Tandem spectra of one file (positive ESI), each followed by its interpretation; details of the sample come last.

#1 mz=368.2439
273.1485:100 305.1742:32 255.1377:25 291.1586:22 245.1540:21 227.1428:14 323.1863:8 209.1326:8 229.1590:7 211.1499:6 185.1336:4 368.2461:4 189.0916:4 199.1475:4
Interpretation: Likely formula C20H30O5 ([M+NH4]+, ion C20H34NO5+). It comes off at 31 s.
Peak formulas, by exact mass: 185.1336 = C14H17+; 255.1377 = C17H19O2+; 273.1485 = C17H21O3+ (C3H13NO2 lost); 291.1586 = C17H23O4+ (C3H11NO lost); 305.1742 = C18H25O4+ (C2H9NO lost); 323.1863 = C18H27O5+ (C2H7N lost); 368.2461 = precursor

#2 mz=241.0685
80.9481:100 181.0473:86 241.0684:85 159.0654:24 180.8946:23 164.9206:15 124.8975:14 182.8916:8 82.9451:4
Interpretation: The ion is C9H14NaO6+. It comes off at 36 s.

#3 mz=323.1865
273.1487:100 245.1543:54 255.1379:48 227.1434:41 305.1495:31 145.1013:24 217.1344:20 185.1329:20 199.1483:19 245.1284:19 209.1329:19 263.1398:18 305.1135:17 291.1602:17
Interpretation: Likely formula C18H26O5 ([M+H]+, ion C18H27O5+). It comes off at 38 s.
Peak formulas, by exact mass: 185.1329 = C14H17+; 199.1483 = C15H19+; 209.1329 = C16H17+; 227.1434 = C16H19O+ (C2H8O4 lost); 245.1543 = C16H21O2+ (C2H6O3 lost); 255.1379 = C17H19O2+ (CH8O3 lost); 273.1487 = C17H21O3+ (CH6O2 lost); 291.1602 = C17H23O4+ (CH4O lost)

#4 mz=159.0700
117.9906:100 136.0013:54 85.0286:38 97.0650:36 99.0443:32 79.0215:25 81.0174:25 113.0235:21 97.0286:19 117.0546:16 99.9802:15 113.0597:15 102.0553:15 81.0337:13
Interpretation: Reads as inorganic or metal-containing ion. This scan alone may not settle the call. It comes off at 38 s.

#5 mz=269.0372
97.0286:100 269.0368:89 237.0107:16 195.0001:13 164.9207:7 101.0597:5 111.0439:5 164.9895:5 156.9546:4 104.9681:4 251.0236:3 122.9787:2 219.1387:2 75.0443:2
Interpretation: Mass differences fit CH4O to 237.0107. Tentative formulas, best first: C16H10ClO2+, score 0.15. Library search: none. It comes off at 39 s.

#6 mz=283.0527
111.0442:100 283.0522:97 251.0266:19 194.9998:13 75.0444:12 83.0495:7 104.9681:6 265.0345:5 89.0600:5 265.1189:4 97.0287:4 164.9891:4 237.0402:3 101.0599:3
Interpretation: Mass differences fit CH4O to 251.0266. Small ions: 83.0495 C5H7O+, 75.0444 C3H7O2+. Tentative formulas, best first: C17H12ClO2+, score 0.13. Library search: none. It comes off at 40 s.

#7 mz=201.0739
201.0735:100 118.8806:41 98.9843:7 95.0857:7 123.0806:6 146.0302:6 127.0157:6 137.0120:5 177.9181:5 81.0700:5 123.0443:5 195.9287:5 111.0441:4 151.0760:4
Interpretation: Tentative composition C7H14NaO5+. This scan alone may not settle the call. It comes off at 41 s.

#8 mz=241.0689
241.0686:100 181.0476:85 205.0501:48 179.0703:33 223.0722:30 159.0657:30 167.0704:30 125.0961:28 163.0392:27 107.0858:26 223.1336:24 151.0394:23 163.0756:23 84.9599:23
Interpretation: Tentatively triacetin, CC(=O)OCC(COC(C)=O)OC(C)=O (C9H14O6, [M+Na]+). This scan alone may not settle the call. It comes off at 43 s.
Peak formulas, by exact mass: 151.0394 = C8H7O3+ (CH7NaO3 lost); 159.0657 = C7H11O4+ (C2H3NaO2 lost); 163.0392 = C9H7O3+ (H7NaO3 lost); 167.0704 = C9H11O3+ (H3NaO3 lost); 181.0476 = C7H10NaO4+ (C2H4O2 lost); 241.0686 = precursor
Chance of each structure for C9H14O6 [M+Na]+: triacetin, CC(=O)OCC(COC(C)=O)OC(C)=O 52%; dimethyl 3-acetyloxypentanedioate, COC(=O)CC(CC(=O)OC)OC(C)=O 6%; 3-acetyloxy-2-(acetyloxymethyl)-2-methylpropanoic acid, CC(=O)OCC(C)(COC(C)=O)C(=O)O 6%; none of these 36%

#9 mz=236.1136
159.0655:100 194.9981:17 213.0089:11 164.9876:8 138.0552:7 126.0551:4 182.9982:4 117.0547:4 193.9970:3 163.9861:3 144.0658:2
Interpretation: Tentatively triacetin, CC(=O)OCC(COC(C)=O)OC(C)=O (C9H14O6, [M+NH4]+). It comes off at 43 s.
Peak formulas, by exact mass: 159.0655 = C7H11O4+ (C2H7NO2 lost)
Chance of each structure for C9H14O6 [M+NH4]+: triacetin, CC(=O)OCC(COC(C)=O)OC(C)=O 55%; none of these 45%

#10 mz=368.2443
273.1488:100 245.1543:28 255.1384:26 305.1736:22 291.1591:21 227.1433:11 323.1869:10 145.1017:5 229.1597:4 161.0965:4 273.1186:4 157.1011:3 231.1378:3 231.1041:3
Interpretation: Likely formula C20H30O5 ([M+NH4]+, ion C20H34NO5+). It comes off at 44 s.
Peak formulas, by exact mass: 161.0965 = C11H13O+; 255.1384 = C17H19O2+; 273.1488 = C17H21O3+ (C3H13NO2 lost); 291.1591 = C17H23O4+ (C3H11NO lost); 323.1869 = C18H27O5+ (C2H7N lost)

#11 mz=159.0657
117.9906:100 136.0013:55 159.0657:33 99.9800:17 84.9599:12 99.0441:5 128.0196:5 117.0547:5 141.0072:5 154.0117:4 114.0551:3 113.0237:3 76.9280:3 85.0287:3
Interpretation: The ion is C7H11O4+. This scan alone may not settle the call. Much of the strong signal is not assigned to this ion. It comes off at 44 s.

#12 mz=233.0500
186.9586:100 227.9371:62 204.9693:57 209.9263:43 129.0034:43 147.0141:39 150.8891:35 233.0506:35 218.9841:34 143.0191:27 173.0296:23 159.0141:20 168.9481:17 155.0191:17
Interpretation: Mass differences fit C2H4O2 to 173.0296. No confident formula. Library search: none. It comes off at 45 s.

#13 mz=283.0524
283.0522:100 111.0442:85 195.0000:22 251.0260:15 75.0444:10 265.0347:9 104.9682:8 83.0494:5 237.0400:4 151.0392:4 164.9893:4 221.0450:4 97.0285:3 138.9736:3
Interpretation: Mass differences fit CH4O to 251.0260. Small ions: 83.0494 C5H7O+, 75.0444 C3H7O2+. Tentative formulas, best first: C17H12ClO2+, score 0.45. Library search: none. It comes off at 52 s.

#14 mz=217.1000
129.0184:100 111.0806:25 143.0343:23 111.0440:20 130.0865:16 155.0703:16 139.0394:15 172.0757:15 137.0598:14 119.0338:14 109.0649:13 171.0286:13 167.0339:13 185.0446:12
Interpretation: Small ions: 130.0865 C6H12NO2+, 111.0806 C7H11O+, 111.0440 C6H7O2+, 109.0649 C7H9O+. No confident formula. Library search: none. It comes off at 59 s.

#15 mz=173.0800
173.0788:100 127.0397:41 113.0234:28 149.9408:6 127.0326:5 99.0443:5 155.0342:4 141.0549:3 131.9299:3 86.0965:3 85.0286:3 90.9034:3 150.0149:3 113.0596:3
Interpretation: Small ions: 141.0549 C7H9O3+, 127.0397 C6H7O3+, 113.0596 C6H9O2+, 113.0234 C5H5O3+, 99.0443 C5H7O2+, 85.0286 C4H5O2+. No confident formula. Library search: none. It comes off at 60 s.

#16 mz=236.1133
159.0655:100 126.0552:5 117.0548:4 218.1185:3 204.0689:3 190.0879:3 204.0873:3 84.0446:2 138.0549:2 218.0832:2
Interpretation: Likely triacetin, CC(=O)OCC(COC(C)=O)OC(C)=O (C9H14O6, [M+NH4]+). It comes off at 61 s.
Peak formulas, by exact mass: 159.0655 = C7H11O4+ (C2H7NO2 lost)
Chance of each structure for C9H14O6 [M+NH4]+: triacetin, CC(=O)OCC(COC(C)=O)OC(C)=O 80%; 1,1-diacetyloxypropan-2-yl acetate, CC(=O)OC(C)C(OC(C)=O)OC(C)=O 4%; none of these 16%

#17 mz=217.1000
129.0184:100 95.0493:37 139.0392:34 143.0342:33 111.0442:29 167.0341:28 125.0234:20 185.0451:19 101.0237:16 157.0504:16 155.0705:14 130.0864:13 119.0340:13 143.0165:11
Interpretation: Small ions: 130.0864 C6H12NO2+, 111.0442 C6H7O2+, 95.0493 C6H7O+. No confident formula. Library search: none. It comes off at 64 s.

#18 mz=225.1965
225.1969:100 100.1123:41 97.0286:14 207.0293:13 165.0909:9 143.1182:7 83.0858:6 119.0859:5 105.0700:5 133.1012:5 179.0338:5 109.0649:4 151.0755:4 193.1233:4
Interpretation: [M+H]+ of C13H24N2O; a weak lead is Dicyclohexylurea, O=C(NC1CCCCC1)NC1CCCCC1 or something close to it. It comes off at 65 s.
Peak formulas, by exact mass: 83.0858 = C6H11+; 100.1123 = C6H14N+; 105.0700 = C8H9+; 109.0649 = C7H9O+; 119.0859 = C9H11+; 133.1012 = C10H13+ (C3H12N2O lost); 143.1182 = C7H15N2O+ (C6H10 lost); 225.1969 = precursor
Chance of each structure for C13H24N2O [M+H]+: Dicyclohexylurea, O=C(NC1CCCCC1)NC1CCCCC1 18%; none of these 82%

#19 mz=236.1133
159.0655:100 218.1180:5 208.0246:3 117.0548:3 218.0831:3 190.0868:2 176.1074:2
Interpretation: Likely triacetin, CC(=O)OCC(COC(C)=O)OC(C)=O (C9H14O6, [M+NH4]+). It comes off at 66 s.
Peak formulas, by exact mass: 159.0655 = C7H11O4+ (C2H7NO2 lost)
Chance of each structure for C9H14O6 [M+NH4]+: triacetin, CC(=O)OCC(COC(C)=O)OC(C)=O 81%; 1,1-diacetyloxypropan-2-yl acetate, CC(=O)OC(C)C(OC(C)=O)OC(C)=O 4%; none of these 15%

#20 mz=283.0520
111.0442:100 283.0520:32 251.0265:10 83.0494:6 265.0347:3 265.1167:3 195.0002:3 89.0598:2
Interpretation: Small ions: 83.0494 C5H7O+. Tentative formulas, best first: C17H12ClO2+, score 0.47; C16H12O3P+, score 0.21. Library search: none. It comes off at 68 s.

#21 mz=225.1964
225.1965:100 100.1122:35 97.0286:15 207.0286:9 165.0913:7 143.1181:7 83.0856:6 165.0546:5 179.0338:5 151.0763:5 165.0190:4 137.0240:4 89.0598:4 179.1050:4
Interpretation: [M+H]+ of C13H24N2O; a weak lead is Dicyclohexylurea, O=C(NC1CCCCC1)NC1CCCCC1 or something close to it. It comes off at 71 s.

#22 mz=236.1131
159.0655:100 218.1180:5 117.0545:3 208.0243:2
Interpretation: Likely triacetin, CC(=O)OCC(COC(C)=O)OC(C)=O (C9H14O6, [M+NH4]+). It comes off at 72 s.
Peak formulas, by exact mass: 159.0655 = C7H11O4+ (C2H7NO2 lost)
Chance of each structure for C9H14O6 [M+NH4]+: triacetin, CC(=O)OCC(COC(C)=O)OC(C)=O 81%; 1,1-diacetyloxypropan-2-yl acetate, CC(=O)OC(C)C(OC(C)=O)OC(C)=O 4%; none of these 15%

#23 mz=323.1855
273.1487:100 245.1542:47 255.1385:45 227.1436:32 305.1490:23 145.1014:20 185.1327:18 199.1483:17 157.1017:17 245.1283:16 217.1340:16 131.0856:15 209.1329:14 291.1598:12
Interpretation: Likely formula C18H26O5 ([M+H]+, ion C18H27O5+). It comes off at 73 s.
Peak formulas, by exact mass: 157.1017 = C12H13+; 185.1327 = C14H17+; 199.1483 = C15H19+; 209.1329 = C16H17+; 227.1436 = C16H19O+ (C2H8O4 lost); 245.1542 = C16H21O2+ (C2H6O3 lost); 255.1385 = C17H19O2+ (CH8O3 lost); 273.1487 = C17H21O3+ (CH6O2 lost); 291.1598 = C17H23O4+ (CH4O lost)

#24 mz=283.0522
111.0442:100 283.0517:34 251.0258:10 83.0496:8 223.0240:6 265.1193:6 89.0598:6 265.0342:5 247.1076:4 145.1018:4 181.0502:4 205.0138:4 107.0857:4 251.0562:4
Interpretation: Small ions: 89.0598 C4H9O2+, 83.0496 C5H7O+. Tentative formulas, best first: C17H12ClO2+, score 0.44. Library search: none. It comes off at 74 s.

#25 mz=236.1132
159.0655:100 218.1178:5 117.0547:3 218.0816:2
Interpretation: Likely triacetin, CC(=O)OCC(COC(C)=O)OC(C)=O (C9H14O6, [M+NH4]+). It comes off at 77 s.
Peak formulas, by exact mass: 159.0655 = C7H11O4+ (C2H7NO2 lost)
Chance of each structure for C9H14O6 [M+NH4]+: triacetin, CC(=O)OCC(COC(C)=O)OC(C)=O 82%; 1,1-diacetyloxypropan-2-yl acetate, CC(=O)OC(C)C(OC(C)=O)OC(C)=O 4%; none of these 14%

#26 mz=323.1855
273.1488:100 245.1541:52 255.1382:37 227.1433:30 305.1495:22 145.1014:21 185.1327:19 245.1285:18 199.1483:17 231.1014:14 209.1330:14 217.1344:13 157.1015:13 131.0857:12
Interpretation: Likely formula C18H26O5 ([M+H]+, ion C18H27O5+). It comes off at 78 s.
Peak formulas, by exact mass: 157.1015 = C12H13+; 185.1327 = C14H17+; 199.1483 = C15H19+; 209.1330 = C16H17+; 227.1433 = C16H19O+ (C2H8O4 lost); 245.1541 = C16H21O2+ (C2H6O3 lost); 255.1382 = C17H19O2+ (CH8O3 lost); 273.1488 = C17H21O3+ (CH6O2 lost)

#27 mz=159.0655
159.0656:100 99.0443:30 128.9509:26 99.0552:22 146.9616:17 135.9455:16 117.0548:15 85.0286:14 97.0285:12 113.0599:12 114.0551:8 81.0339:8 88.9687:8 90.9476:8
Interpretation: The ion is C7H11O4+. May be an in-source fragment. It comes off at 78 s.

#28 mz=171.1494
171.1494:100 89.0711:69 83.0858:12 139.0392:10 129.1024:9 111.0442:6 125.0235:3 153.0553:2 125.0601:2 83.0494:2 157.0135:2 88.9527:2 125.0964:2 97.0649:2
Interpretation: Likely formula C9H18N2O ([M+H]+, ion C9H19N2O+). It comes off at 79 s.
Peak formulas, by exact mass: 83.0858 = C6H11+ (C3H8N2O lost); 89.0711 = C3H9N2O+ (C6H10 lost); 129.1024 = C6H13N2O+ (C3H6 lost); 171.1494 = precursor
Chance of each structure for C9H18N2O [M+H]+: 3-Cyclohexyl-1,1-dimethylurea, CN(C)C(=O)NC1CCCCC1 12%; 1-Cyclohexyl-3-ethylurea, CCNC(=O)NC1CCCCC1 5%; none of these 83%

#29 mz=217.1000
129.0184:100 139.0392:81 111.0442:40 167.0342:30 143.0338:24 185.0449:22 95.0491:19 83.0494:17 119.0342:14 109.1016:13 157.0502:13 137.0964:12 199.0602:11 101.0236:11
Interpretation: Small ions: 137.0964 C9H13O+, 111.0442 C6H7O2+, 109.1016 C8H13+, 95.0491 C6H7O+, 83.0494 C5H7O+. No confident formula. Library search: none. It comes off at 81 s.

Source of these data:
Source given for the study: environmental samples
MS platform: Q Exactive
Extract: solid-phase extraction (PPL)
Material: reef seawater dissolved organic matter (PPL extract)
Setting: coral reef, Moorea
Dataset: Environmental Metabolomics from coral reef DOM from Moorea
